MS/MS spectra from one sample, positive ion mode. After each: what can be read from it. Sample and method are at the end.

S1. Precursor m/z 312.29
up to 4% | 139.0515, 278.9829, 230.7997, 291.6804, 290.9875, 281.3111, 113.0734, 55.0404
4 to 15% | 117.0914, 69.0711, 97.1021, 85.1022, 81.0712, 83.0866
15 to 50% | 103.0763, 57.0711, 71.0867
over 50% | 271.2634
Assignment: By mass alone: 97.1021 C7H13+, 71.0867 C5H11+, 69.0711 C5H9+, 57.0711 C4H9+. No confident formula. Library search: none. Elutes at 64.0 min.

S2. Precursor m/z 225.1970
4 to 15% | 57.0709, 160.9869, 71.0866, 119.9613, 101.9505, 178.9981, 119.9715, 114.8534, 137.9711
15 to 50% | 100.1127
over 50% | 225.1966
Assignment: By mass alone: 100.1127 C6H14N+, 71.0866 C5H11+, 57.0709 C4H9+. No confident formula. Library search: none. Elutes at 64.2 min.

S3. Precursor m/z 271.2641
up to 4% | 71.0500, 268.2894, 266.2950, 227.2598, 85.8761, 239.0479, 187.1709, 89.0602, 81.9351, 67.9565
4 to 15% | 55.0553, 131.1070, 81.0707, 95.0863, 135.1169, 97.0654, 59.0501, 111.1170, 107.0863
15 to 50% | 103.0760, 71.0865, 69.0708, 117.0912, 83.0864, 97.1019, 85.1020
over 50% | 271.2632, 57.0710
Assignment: By mass alone: 111.1170 C8H15+, 97.1019 C7H13+, 89.0602 C4H9O2+, 85.1020 C6H13+, 83.0864 C6H11+, 71.0865 C5H11+, 69.0708 C5H9+, 59.0501 C3H7O+, 57.0710 C4H9+, 55.0553 C4H7+. No confident formula. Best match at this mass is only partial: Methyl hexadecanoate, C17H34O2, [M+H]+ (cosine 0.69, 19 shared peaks). Elutes at 64.5 min.

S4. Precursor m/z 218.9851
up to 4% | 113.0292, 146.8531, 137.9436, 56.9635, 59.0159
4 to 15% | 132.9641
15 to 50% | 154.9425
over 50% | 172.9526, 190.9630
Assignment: Likely inorganic or metal-containing ion. Estimated probability 0.80. Elutes at 64.6 min.

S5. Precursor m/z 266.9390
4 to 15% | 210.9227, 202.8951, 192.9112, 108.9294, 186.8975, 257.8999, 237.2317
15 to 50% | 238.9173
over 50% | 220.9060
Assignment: Likely inorganic or metal-containing ion. Estimated probability 0.80. Elutes at 64.7 min.

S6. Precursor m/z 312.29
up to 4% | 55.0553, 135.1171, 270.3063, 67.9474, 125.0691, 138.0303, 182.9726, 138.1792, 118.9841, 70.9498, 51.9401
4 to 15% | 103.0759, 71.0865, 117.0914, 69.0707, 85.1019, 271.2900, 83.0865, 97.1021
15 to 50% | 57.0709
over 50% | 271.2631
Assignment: By mass alone: 85.1019 C6H13+, 71.0865 C5H11+, 69.0707 C5H9+, 57.0709 C4H9+. No confident formula. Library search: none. Elutes at 64.7 min.

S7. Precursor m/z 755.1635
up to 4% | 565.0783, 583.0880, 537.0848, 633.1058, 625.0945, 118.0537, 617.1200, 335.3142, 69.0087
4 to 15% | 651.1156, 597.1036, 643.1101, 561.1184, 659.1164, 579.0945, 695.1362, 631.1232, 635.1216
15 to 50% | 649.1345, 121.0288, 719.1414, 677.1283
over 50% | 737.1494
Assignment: No confident formula. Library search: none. Elutes at 64.8 min.

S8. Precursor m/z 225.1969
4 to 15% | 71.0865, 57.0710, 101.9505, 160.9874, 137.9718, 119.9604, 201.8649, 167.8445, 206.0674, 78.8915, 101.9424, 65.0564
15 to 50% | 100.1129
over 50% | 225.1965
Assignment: By mass alone: 100.1129 C6H14N+, 71.0865 C5H11+, 57.0710 C4H9+. No confident formula. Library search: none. Elutes at 65.3 min.

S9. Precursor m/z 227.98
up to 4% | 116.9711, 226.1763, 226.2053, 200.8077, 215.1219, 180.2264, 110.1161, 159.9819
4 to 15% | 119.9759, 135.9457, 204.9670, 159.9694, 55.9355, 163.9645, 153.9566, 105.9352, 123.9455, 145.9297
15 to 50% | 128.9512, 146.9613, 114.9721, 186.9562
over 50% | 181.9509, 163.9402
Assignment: Likely inorganic or metal-containing ion. Estimated probability 0.80. Elutes at 65.3 min.

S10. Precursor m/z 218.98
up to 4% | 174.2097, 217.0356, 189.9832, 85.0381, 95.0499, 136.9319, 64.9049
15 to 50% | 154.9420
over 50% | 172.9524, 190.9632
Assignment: Likely inorganic or metal-containing ion. Estimated probability 0.80. Elutes at 65.3 min.

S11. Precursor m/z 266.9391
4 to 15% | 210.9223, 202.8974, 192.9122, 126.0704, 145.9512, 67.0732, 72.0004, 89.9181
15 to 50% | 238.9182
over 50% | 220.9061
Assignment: Likely inorganic or metal-containing ion. Estimated probability 0.80. Elutes at 65.6 min.

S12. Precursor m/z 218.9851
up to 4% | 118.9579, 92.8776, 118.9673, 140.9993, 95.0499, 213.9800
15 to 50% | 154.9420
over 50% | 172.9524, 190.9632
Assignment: Likely inorganic or metal-containing ion. Estimated probability 0.80. Elutes at 65.7 min.

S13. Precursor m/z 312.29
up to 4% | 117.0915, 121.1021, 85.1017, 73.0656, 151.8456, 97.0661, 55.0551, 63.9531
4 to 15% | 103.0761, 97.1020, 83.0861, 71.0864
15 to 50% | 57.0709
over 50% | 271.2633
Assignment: By mass alone: 57.0709 C4H9+. No confident formula. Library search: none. Elutes at 65.8 min.

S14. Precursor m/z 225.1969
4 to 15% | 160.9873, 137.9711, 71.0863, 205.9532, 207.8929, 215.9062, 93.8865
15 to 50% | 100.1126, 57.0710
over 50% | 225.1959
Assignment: By mass alone: 100.1126 C6H14N+, 71.0863 C5H11+, 57.0710 C4H9+. No confident formula. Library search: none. Elutes at 66.1 min.

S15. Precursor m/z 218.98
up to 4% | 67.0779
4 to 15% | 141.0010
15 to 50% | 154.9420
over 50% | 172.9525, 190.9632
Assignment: Likely inorganic or metal-containing ion. Estimated probability 0.80. Elutes at 66.2 min.

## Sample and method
Sample origin: Streptomyces coelicolor
Acquired on: Diones UltiMate 3000
Preparation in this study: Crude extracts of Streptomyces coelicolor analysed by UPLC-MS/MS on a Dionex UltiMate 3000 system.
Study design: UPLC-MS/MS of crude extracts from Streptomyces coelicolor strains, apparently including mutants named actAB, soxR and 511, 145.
Dataset: Streptomyces data August 2019
Keywords: Streptomyces
